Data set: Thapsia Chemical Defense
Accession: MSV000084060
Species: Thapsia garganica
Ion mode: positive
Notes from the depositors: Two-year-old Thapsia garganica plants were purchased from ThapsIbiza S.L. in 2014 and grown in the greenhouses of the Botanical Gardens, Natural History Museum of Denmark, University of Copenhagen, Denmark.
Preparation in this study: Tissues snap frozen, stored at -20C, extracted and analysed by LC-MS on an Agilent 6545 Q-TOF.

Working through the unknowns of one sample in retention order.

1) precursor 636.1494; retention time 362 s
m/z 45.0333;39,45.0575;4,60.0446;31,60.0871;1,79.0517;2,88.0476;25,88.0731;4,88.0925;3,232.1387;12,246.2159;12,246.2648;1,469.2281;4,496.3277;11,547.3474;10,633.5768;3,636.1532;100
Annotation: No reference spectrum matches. No formula scored well. Fragments with one fitting formula: 60.0446 C2H6NO+, 45.0333 C2H5O+.

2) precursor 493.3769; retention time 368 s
m/z 43.0541;100 <C3H7+>,281.8517;2,342.0706;7,445.2683;16,493.3788;69 <C30H50N2NaO2+ (precursor)>
Annotation: [M+Na]+ of C30H50N2O2; probably N-arachinoyl-5-hydroxytryptamide, CCCCCCCCCCCCCCCCCCCC(=O)NCCc1c[nH]c2ccc(O)cc12 or a near isomer. Likely class: Indoles and derivatives. Another ion of the same compound would help confirm this. Estimated probability 0.75.

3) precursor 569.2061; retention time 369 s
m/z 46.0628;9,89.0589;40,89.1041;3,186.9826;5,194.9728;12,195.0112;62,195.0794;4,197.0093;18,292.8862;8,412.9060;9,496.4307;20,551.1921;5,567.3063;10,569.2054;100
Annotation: Tentative composition C30H34ClN2O7+. A better scan would help confirm this.

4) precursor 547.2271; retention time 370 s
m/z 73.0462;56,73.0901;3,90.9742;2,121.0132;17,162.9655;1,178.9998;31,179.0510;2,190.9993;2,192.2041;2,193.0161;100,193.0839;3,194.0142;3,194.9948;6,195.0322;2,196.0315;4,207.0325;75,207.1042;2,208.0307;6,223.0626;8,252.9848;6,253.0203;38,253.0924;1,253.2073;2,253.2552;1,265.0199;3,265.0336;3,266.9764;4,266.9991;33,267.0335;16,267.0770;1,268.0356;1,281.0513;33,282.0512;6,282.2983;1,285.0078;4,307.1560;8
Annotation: Likely siloxane background ion. Estimated probability 0.95.

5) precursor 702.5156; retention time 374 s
m/z 45.0332;9 <C2H5O+>,55.0528;7,57.0701;4 <C4H9+>,71.0848;6 <C5H11+>,81.0691;12 <C6H9+>,83.0850;9 <C6H11+>,95.0859;9 <C7H11+>,97.0645;7 <C6H9O+>,97.1005;11 <C7H13+>,109.1018;6 <C8H13+>,111.0803;5 <C7H11O+>,121.1017;3,123.1149;7,125.0953;5 <C8H13O+>,125.1308;4,135.1162;6 <C10H15+>,137.1321;3,139.1137;8,147.1145;5,149.1307;6,167.1413;4 <C11H19O+>,173.1315;5 <C13H17+>,205.1953;17 <C15H25+>,215.1801;6 <C16H23+>,233.1905;5 <C16H25O+>,251.1984;5 <C16H27O2+>,269.2109;30 <C16H29O3+>,325.2378;100 <C19H33O4+>,325.3233;3,326.2437;8,343.2477;12 <C19H35O5+>,399.2720;5 <C22H39O6+>,593.4390;3,594.4414;3,607.9166;2,667.4821;8
Annotation: Tentative composition C38H72NO10+. A better scan would help confirm this. Estimated probability 0.74.

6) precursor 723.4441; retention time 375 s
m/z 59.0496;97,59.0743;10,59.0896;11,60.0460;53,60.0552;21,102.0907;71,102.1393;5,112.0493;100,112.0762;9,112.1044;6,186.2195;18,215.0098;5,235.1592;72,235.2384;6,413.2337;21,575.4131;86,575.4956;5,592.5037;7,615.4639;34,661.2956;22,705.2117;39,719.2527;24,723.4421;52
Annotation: Tentative composition C38H68KO10+. Another ion of the same compound would help confirm this.

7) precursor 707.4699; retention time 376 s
m/z 57.0693;1,93.0697;1,95.0839;1,111.0810;1,121.1006;1,123.1170;1,135.1155;1,139.1121;1,205.1951;1,223.2060;1,269.2114;3 <C16H29O3+>,309.2032;1,325.2375;10 <C19H33O4+>,347.2184;2,383.2409;64,383.3377;2,384.2454;2,707.4712;100 <C38H68NaO10+ (precursor)>
Annotation: Tentative composition C38H68NaO10+. Another ion of the same compound would help confirm this. Estimated probability 0.72.

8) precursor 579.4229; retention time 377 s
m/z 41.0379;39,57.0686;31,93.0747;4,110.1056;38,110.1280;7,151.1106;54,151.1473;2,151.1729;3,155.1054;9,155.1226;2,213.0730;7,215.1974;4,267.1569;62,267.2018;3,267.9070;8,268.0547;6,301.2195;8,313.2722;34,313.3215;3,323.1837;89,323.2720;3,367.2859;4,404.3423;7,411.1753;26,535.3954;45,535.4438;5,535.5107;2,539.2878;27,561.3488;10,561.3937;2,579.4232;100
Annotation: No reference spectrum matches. No formula scored well. Fragments with one fitting formula: 57.0686 C4H9+, 41.0379 C3H5+.

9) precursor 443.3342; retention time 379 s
m/z 162.9968;4,225.2695;8,261.1309;26 <C10H22NaO6+>,261.2263;1,366.9480;4,423.2690;1,426.2843;5,441.0285;1,443.3340;100 <C23H48NaO6+ (precursor)>
Annotation: Tentative composition C23H48NaO6+. Estimated probability 0.52.
Ranked candidates for C23H48O6 [M+Na]+: 2-[2-[2-[2-(2-tridecoxyethoxy)ethoxy]ethoxy]ethoxy]ethanol, CCCCCCCCCCCCCOCCOCCOCCOCCOCCO: 0.14 | not listed: 0.86

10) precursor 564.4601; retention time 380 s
m/z 43.0173;4 <C2H3O+>,60.0445;100 <C2H6NO+>,60.0731;5,101.0708;17,102.0565;2,102.0908;33 <C5H12NO+>,281.0542;3,464.3807;2
Annotation: Tentative composition C32H63NNaO5+. Another ion of the same compound would help confirm this. Estimated probability 0.75.

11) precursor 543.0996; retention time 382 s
m/z 132.0808;16 <C9H10N+>,132.0933;7 <C10H12+•>,160.0742;51,161.0786;48,486.3158;5,543.1003;100 <C27H20ClN6O3S+ (precursor)>
Annotation: Tentative composition C27H20ClN6O3S+. Estimated probability 0.56.
Ranked candidates for C27H19ClN6O3S [M+H]+: Cc1nnc2n1-c1sc(C#CCN3C(=O)CCc4ccccc43)cc1C(c1cc([N+](=O)[O-])ccc1Cl)=NC2: 0.47 | not listed: 0.53

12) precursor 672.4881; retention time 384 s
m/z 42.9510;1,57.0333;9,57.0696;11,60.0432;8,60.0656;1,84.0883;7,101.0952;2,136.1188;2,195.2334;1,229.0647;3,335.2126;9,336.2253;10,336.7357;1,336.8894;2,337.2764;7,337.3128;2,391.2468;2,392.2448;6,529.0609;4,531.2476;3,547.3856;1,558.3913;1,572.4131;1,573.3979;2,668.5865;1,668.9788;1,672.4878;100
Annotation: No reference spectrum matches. No formula scored well. Fragments with one fitting formula: 60.0432 C2H6NO+, 57.0696 C4H9+, 57.0333 C3H5O+.

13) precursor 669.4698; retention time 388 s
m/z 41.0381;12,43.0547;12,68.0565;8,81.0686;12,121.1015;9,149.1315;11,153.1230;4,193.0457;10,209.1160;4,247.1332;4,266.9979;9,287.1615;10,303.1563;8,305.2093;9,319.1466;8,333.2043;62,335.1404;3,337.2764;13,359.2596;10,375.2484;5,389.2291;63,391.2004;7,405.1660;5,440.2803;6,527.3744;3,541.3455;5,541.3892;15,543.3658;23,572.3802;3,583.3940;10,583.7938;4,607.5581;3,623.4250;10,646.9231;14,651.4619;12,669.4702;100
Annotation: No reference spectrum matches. Tentative formulas, best first: C36H65N2O9+, score 0.57; C39H66NaO7+, score 0.36. If right, neutral C36H64N2O9, [M+H]+. If C36H65N2O9+: assigned ions: 623.4250 C34H59N2O8+, 541.3892 C34H53O5+, 541.3455 C28H49N2O8+, 527.3744 C33H51O5+, 389.2291 C18H33N2O7+, 375.2484 C18H35N2O6+, 333.2043 C20H29O4+, 319.1466 C25H19+, 305.2093 C19H29O3+, 247.1332 C15H19O3+, 209.1160 C12H17O3+, 193.0457 C5H9N2O6+, 149.1315 C11H17+, 121.1015 C9H13+, 81.0686 C6H9+, 43.0547 C3H7+, 41.0381 C3H5+. Precursor loses C2H6O to 623.4250.

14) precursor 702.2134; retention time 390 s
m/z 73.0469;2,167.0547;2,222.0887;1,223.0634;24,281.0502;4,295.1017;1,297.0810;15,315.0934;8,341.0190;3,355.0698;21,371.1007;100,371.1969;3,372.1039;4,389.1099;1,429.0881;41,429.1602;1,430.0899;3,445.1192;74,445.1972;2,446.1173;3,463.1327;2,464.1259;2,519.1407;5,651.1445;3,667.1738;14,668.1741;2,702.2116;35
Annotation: Likely siloxane background ion. A better scan would help confirm this. Estimated probability 0.93.

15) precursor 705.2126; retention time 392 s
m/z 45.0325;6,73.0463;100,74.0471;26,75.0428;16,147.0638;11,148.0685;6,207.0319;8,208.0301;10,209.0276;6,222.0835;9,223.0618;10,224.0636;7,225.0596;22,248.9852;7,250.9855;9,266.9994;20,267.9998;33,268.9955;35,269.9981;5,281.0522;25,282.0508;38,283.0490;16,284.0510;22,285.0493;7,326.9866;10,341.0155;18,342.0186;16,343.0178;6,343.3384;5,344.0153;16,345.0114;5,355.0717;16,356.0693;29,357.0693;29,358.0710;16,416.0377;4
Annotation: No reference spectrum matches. No formula scored well. Fragments with one fitting formula: 75.0428 C3H7O2+, 45.0325 C2H5O+.
